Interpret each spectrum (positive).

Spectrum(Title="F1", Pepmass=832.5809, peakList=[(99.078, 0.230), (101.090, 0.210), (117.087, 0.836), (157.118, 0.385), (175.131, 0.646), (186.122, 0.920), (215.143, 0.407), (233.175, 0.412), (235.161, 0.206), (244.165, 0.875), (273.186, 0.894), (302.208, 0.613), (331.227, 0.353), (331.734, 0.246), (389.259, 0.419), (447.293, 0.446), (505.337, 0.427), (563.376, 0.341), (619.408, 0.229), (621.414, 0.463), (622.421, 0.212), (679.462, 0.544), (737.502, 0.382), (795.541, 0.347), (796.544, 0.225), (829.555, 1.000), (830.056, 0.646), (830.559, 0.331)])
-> Tentative composition C48H83NO8P+. A better scan would help confirm this. Elutes at 6.5 min.
Fragment ions: 175.131 C9H19O3+; 215.143 C15H19O+; 233.175 C12H25O4+; 273.186 C18H25O2+; 302.208 C19H28NO2+; 331.227 C21H31O3+; 619.408 C36H60O6P+; 622.421 C35H61NO6P+; 679.462 C39H68O7P+; 737.502 C42H74O8P+

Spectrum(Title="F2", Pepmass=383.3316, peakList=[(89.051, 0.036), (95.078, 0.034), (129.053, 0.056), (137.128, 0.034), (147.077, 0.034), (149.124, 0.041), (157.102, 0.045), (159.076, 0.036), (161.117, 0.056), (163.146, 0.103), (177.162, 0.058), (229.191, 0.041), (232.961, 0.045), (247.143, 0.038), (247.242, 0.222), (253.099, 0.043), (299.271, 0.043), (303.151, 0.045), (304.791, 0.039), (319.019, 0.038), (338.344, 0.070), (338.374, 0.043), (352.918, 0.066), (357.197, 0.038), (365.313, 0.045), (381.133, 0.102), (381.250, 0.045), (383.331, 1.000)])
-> Tentative composition C27H43O+. A better scan would help confirm this. Elutes at 6.6 min.

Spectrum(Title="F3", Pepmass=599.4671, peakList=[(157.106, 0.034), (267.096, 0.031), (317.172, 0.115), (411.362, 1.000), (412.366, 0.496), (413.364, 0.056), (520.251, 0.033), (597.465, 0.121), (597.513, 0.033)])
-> Tentative composition C38H63O5+. Elutes at 6.6 min.
Fragment ions: 317.172 C19H25O4+; 411.362 C29H47O+
Ranked candidates for C38H62O5 [M+H]+: CCC(CCC(C)C1CCC2C3C(=O)C=C4CC(OC(=O)CCCCCCCC(=O)O)CCC4(C)C3CCC12C)C(C)C (in silico): 0.15; other: 0.85

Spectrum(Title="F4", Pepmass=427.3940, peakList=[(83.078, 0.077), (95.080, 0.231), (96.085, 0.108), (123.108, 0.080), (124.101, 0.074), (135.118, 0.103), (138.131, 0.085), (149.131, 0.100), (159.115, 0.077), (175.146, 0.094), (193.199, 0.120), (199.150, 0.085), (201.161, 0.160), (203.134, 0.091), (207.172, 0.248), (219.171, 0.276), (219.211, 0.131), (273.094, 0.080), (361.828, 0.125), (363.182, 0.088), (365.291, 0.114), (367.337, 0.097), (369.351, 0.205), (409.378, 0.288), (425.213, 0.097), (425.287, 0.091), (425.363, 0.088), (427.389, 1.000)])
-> Ion formula C30H51O+; adduct and structure open. Elutes at 6.6 min.

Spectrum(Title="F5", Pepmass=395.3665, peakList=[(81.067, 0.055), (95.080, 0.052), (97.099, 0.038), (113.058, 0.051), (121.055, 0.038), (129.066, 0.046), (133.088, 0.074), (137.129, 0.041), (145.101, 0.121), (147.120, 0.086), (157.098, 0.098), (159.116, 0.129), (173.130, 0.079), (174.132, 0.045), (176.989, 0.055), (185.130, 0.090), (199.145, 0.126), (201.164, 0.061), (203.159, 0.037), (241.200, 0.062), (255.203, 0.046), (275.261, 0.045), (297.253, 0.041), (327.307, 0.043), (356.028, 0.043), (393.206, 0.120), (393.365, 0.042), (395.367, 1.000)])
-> Tentative composition C29H47+. Elutes at 6.7 min.

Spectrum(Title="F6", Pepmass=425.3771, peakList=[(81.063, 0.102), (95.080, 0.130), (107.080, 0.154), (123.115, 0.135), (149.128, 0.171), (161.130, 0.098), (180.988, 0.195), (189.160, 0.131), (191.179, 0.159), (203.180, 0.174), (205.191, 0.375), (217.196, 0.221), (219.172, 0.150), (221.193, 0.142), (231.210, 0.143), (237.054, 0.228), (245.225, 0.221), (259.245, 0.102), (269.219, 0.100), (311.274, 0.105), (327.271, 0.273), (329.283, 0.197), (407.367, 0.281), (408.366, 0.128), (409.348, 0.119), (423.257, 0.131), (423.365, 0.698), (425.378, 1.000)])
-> Ion formula C30H49O+; adduct and structure open. Elutes at 6.7 min.

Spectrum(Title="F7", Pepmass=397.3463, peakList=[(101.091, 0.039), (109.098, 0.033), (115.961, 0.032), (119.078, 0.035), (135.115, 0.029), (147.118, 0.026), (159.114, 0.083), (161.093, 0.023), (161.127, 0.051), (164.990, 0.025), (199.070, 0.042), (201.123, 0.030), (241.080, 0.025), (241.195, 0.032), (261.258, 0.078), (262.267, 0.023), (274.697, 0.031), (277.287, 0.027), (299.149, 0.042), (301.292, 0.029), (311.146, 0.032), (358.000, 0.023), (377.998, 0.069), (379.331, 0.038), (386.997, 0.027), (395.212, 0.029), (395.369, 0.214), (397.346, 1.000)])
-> Tentative composition C28H45O+. Elutes at 6.8 min.

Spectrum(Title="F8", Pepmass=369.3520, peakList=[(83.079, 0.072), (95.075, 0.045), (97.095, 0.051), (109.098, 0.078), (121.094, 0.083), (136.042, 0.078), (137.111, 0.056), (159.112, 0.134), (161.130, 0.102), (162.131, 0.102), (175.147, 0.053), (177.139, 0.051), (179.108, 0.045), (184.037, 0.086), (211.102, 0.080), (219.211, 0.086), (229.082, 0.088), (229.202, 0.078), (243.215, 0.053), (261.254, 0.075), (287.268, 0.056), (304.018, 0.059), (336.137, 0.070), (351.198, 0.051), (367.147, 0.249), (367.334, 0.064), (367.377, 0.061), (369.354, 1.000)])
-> Tentative composition C27H45+. A better scan would help confirm this. Elutes at 7.0 min.

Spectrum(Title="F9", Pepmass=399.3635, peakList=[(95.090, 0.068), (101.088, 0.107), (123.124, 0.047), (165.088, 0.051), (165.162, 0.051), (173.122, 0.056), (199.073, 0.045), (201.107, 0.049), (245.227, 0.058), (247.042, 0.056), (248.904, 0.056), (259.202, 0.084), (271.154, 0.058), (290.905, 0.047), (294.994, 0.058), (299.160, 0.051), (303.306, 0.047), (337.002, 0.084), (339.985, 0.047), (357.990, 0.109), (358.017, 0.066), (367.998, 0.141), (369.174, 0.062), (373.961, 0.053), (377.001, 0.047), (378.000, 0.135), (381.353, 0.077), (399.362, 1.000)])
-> Tentative composition C28H47O+. A better scan would help confirm this. Elutes at 7.0 min.

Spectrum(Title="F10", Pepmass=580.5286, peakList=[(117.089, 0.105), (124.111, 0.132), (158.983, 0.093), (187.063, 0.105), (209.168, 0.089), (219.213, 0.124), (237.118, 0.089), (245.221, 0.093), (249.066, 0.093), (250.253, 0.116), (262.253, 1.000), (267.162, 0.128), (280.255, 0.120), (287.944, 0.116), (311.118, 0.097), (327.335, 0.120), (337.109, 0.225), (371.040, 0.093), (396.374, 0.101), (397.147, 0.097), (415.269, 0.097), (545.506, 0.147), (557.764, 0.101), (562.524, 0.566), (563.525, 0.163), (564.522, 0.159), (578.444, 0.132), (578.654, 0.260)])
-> Tentative composition C36H70NO4+. Elutes at 7.1 min.

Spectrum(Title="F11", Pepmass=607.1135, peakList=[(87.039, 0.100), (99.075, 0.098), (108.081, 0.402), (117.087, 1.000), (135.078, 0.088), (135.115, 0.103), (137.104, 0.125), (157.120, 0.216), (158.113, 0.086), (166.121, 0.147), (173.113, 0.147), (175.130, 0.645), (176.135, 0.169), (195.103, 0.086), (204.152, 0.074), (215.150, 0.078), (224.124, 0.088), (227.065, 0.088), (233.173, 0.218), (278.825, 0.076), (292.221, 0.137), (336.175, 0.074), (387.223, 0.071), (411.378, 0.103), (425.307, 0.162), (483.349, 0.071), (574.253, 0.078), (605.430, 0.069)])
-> Low-mass fragments fit 108.081 C7H10N+. No formula scored well. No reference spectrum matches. Elutes at 7.1 min.

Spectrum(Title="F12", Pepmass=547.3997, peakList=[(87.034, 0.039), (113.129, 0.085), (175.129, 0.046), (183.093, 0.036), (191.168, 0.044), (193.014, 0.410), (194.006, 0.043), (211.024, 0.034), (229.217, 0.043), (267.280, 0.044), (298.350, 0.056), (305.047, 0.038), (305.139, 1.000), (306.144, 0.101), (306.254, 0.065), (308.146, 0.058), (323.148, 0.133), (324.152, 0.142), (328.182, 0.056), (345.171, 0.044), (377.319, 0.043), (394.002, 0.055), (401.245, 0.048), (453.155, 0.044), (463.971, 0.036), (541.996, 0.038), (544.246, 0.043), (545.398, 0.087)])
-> Likely formula C33H54O6 ([M+H]+, ion C33H55O6+). Likely class: Benzene and substituted derivatives. Elutes at 7.2 min.
Fragment ions: 193.014 C9H5O5+; 229.217 C14H29O2+; 305.139 C17H21O5+; 323.148 C17H23O6+
Ranked candidates for C33H54O6 [M+H]+: Tris(2-ethylhexyl)trimellitate, CCCCC(CC)COC(=O)c1ccc(C(=O)OCC(CC)CCCC)c(C(=O)OCC(CC)CCCC)c1: 0.34; trioctyl benzene-1,2,4-tricarboxylate, CCCCCCCCOC(=O)c1ccc(C(=O)OCCCCCCCC)c(C(=O)OCCCCCCCC)c1: 0.21; CCCCCC(C)COC(=O)c1ccc(C(=O)OCCC(C)CCCC)c(C(=O)OCCCCC(C)CC)c1: 0.04; other: 0.41

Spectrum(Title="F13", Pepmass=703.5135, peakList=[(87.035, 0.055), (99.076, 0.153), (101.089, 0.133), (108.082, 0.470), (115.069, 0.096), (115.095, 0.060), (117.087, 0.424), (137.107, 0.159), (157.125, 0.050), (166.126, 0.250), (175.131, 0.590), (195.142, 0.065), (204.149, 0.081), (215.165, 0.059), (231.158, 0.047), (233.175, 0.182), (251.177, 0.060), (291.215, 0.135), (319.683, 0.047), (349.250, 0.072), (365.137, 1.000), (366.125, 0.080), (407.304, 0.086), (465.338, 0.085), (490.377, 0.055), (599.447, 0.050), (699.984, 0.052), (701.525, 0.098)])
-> Low-mass fragments fit 137.107 C8H13N2+, 108.082 C7H10N+. No formula scored well. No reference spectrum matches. Elutes at 7.2 min.

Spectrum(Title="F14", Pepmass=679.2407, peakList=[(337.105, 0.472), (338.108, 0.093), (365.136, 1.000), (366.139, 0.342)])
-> Formula candidates: C36H39O13+ (score 0.24, explains 79%). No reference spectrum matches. Elutes at 7.3 min.

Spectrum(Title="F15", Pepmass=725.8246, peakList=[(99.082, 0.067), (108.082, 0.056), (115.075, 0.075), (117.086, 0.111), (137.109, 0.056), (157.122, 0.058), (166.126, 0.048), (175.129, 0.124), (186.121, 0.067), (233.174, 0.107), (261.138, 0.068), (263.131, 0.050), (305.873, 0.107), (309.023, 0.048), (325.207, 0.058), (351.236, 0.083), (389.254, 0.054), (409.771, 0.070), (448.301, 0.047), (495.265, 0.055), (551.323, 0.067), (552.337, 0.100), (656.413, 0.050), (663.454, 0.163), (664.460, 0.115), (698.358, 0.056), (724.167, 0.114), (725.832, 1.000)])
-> Low-mass fragments fit 108.082 C7H10N+, 99.082 C6H11O+. No formula scored well. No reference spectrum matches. Elutes at 7.3 min.

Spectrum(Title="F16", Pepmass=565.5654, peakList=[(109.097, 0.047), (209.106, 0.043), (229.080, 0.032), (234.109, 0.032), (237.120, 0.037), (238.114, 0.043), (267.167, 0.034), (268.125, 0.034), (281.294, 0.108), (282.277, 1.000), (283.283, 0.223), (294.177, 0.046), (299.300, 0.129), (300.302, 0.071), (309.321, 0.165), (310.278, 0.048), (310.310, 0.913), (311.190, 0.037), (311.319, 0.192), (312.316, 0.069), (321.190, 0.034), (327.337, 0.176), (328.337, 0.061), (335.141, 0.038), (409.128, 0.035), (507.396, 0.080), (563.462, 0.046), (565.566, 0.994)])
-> [M+H]+ of C36H72N2O2; probably N-[2-(hexadecanoylamino)ethyl]octadecanamide, CCCCCCCCCCCCCCCCCC(=O)NCCNC(=O)CCCCCCCCCCCCCCC or a near isomer. Likely class: Fatty Acyls. Elutes at 7.4 min.
Fragment ions: 281.294 C18H37N2+; 282.277 C18H36NO+; 310.310 C20H40NO+; 327.337 C20H43N2O+; 565.566 C36H73N2O2+ (precursor)
Ranked candidates for C36H72N2O2 [M+H]+: N-[2-(hexadecanoylamino)ethyl]octadecanamide, CCCCCCCCCCCCCCCCCC(=O)NCCNC(=O)CCCCCCCCCCCCCCC: 0.74; other: 0.26

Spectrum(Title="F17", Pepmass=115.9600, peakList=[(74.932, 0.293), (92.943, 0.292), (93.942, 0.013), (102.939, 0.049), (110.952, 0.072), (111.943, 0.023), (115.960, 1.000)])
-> Likely inorganic or metal-containing ion. Elutes at 7.5 min.

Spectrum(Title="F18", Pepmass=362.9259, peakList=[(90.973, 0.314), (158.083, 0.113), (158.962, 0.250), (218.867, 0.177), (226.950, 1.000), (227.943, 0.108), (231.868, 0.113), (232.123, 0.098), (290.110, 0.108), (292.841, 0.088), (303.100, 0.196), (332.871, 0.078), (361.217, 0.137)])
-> Likely inorganic or metal-containing ion. Elutes at 7.5 min.

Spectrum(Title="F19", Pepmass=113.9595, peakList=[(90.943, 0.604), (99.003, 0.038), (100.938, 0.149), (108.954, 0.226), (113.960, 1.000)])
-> Likely inorganic or metal-containing ion. A better scan would help confirm this. Elutes at 7.5 min.

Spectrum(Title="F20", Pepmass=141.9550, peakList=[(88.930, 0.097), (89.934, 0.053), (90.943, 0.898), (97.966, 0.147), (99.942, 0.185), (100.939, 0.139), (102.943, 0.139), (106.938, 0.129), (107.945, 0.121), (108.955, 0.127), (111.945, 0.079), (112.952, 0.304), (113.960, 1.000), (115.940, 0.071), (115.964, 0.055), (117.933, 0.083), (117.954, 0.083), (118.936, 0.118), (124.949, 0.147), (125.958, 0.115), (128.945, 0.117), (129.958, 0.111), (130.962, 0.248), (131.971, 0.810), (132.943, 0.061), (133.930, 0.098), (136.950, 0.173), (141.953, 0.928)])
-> Likely inorganic or metal-containing ion. Elutes at 7.6 min.

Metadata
Source: Homo sapiens
Instrument: maXis
Clinical group: healthy
Material: skin
Data set: DrugMetabolism
